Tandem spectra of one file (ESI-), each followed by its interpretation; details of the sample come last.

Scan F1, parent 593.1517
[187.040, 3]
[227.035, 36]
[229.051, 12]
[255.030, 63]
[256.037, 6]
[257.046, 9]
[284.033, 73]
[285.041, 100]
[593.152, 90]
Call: Assigned ions: 285.041 C15H9O6-, 257.046 C14H9O5-, 229.051 C13H9O4-, 227.035 C13H7O4-. [M-H]- of C27H30O15; a weak lead is kaempferol-3-O-rutinoside, CC1OC(OCC2OC(Oc3c(-c4ccc(O)cc4)oc4cc(O)cc(O)c4c3=O)C(O)C(O)C2O)C(O)C(O)C1O or something close to it. Likely class: Flavonoids. Confidence 0.67. Collision energy 27.5.
Chance of each structure for C27H30O15 [M-H]-: kaempferol-3-O-rutinoside, CC1OC(OCC2OC(Oc3c(-c4ccc(O)cc4)oc4cc(O)cc(O)c4c3=O)C(O)C(O)C2O)C(O)C(O)C1O (0.67) | Kaempferol-3-O-glucoside-3''-rhamnoside, CC1OC(OC2C(O)C(CO)OC(Oc3c(-c4ccc(O)cc4)oc4cc(O)cc(O)c4c3=O)C2O)C(O)C(O)C1O (0.03) | Kaempferol-7-O-neohesperidoside, CC1OC(OC2C(Oc3c(-c4ccc(O)cc4)oc4cc(O)cc(O)c4c3=O)OC(CO)C(O)C2O)C(O)C(O)C1O (0.03) | other (0.27)

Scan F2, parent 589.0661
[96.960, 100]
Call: Reads as inorganic or metal-containing ion. Confidence 0.80. Collision energy 27.5.

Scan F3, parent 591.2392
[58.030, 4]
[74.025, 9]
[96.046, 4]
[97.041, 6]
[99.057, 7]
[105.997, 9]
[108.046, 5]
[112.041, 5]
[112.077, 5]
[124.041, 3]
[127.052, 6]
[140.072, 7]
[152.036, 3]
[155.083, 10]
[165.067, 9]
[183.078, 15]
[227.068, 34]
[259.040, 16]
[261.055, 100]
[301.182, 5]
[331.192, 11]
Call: Small ions: 155.083 C7H11N2O2-, 140.072 C7H10NO2-, 99.057 C4H7N2O-, 97.041 C4H5N2O-, 74.025 C2H4NO2-. Candidate ion formulas, none certain: C25H39N2O14- (score 0.13, explains 95%). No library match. Collision energy 27.5.

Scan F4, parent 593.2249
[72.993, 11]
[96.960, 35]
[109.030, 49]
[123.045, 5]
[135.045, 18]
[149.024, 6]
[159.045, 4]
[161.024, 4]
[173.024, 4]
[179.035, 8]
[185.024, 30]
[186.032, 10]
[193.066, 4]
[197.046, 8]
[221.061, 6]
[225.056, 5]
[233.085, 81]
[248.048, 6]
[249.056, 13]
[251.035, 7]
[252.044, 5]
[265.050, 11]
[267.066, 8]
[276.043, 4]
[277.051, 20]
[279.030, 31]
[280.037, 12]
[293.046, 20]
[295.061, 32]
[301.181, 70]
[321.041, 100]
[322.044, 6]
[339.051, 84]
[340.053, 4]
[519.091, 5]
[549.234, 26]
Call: Small ions: 109.030 C6H5O2-, 72.993 C2HO3-. Candidate ion formulas, none certain: C30H33N4O9- (score 0.18, explains 90%). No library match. Collision energy 27.5.

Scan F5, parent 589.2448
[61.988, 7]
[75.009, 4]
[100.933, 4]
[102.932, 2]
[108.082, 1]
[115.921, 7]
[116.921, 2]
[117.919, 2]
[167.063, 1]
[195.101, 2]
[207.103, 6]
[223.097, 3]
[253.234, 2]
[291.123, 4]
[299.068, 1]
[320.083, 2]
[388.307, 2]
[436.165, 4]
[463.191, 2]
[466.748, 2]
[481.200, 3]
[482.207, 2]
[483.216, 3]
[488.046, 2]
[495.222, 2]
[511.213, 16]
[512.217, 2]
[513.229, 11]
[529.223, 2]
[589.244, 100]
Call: Small ions: 108.082 C7H10N-, 75.009 C2H3O3-. No formula scored well. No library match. Collision energy 27.5.

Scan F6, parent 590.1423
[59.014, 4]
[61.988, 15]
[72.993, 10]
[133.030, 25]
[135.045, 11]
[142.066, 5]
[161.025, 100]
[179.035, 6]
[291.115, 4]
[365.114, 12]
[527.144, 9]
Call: Small ions: 142.066 C10H8N-, 72.993 C2HO3-. No formula scored well. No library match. Collision energy 27.5.

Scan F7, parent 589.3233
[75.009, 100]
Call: Small ions: 75.009 C2H3O3-. Candidate ion formulas, none certain: C29H49O12- (score 0.83, explains 87%). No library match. Collision energy 27.5.

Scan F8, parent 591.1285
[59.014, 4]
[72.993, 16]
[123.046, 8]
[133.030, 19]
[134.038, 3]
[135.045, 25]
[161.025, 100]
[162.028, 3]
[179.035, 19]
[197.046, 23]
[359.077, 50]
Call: Small ions: 123.046 C7H7O2-, 72.993 C2HO3-. Candidate ion formulas, none certain: C34H23O10- (score 0.33, explains 92%). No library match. Collision energy 27.5.

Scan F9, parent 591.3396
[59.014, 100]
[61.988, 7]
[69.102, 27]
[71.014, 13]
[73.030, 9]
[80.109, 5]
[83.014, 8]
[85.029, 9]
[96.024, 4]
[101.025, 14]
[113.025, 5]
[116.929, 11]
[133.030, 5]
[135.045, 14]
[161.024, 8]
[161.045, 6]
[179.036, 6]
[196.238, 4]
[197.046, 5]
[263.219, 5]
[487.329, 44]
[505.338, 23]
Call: Assigned ions: 505.338 C26H49O9-, 487.329 C26H47O8-, 59.014 C2H3O2-. Ion C29H51O12-, likely [M-H]- of C29H52O12; structure open. Confidence 0.86. Collision energy 27.5.

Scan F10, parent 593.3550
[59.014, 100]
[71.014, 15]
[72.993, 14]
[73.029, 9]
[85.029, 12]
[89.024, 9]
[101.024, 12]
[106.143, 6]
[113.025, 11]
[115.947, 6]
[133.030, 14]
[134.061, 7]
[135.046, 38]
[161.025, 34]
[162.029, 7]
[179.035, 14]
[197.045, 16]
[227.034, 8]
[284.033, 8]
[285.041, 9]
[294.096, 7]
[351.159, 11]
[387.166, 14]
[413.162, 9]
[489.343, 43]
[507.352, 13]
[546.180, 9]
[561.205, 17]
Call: Small ions: 101.024 C4H5O3-, 85.029 C4H5O2-, 72.993 C2HO3-, 71.014 C3H3O2-, 59.014 C2H3O2-. Candidate ion formulas, none certain: C30H49N4O8- (score 0.23, explains 84%). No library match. Collision energy 27.5.

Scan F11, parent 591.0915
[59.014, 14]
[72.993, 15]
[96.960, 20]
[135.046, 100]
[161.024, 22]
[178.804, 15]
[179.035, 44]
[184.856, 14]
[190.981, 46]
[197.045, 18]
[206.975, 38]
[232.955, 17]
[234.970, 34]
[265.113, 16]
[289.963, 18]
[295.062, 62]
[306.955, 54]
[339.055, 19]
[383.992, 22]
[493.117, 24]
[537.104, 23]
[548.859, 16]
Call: Small ions: 72.993 C2HO3-, 59.014 C2H3O2-. No formula scored well. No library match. Collision energy 27.5.

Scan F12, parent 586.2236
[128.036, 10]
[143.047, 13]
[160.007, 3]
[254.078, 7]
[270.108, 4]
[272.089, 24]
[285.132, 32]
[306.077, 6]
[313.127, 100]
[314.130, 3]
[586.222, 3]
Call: Assigned ions: 313.127 C19H21O2S-, 285.132 C18H21OS-, 272.089 C10H14N3O6-, 143.047 C5H7N2O3-. Ion formula probably C29H36N3O8S-. Likely class: Carboxylic acids and derivatives. Confidence 0.61. Collision energy 27.5.

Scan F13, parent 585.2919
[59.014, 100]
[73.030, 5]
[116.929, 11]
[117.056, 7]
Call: Main product ions: 117.056 C5H9O3-, 73.030 C3H5O2-, 59.014 C2H3O2-. Ion formula probably C29H45O12-. Confidence 0.73. Collision energy 27.5.

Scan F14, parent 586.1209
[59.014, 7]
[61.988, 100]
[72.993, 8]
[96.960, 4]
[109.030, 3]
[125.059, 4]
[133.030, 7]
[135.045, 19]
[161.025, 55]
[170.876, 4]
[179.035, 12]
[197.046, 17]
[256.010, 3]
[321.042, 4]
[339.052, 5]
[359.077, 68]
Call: Candidate ion formulas, none certain: C27H24NO14- (score 0.86, explains 90%). If C27H24NO14-: fragments: 359.077 C18H15O8-, 161.025 C9H5O3-. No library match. Collision energy 27.5.

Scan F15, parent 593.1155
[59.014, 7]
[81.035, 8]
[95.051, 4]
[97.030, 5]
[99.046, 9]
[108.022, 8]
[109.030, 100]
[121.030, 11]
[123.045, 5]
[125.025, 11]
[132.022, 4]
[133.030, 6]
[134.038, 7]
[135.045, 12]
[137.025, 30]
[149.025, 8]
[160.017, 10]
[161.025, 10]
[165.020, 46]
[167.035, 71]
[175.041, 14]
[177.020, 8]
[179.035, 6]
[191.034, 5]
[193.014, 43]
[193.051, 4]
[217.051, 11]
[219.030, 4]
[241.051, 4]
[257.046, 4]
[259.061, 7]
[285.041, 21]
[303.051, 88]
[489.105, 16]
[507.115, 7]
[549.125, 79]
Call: Losses from the precursor: CO2 to 549.125. Ion formula probably C26H25O16-. Likely class: Pyrans. Confidence 0.84. Collision energy 27.5.

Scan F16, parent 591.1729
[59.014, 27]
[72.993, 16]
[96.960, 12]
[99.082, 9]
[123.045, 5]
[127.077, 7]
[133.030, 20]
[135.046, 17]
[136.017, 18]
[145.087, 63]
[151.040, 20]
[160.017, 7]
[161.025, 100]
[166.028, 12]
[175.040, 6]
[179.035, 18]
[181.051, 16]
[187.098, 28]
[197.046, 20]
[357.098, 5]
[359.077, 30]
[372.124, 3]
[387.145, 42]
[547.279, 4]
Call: Ion formula probably C28H31O14-. Confidence 0.69. Collision energy 27.5.
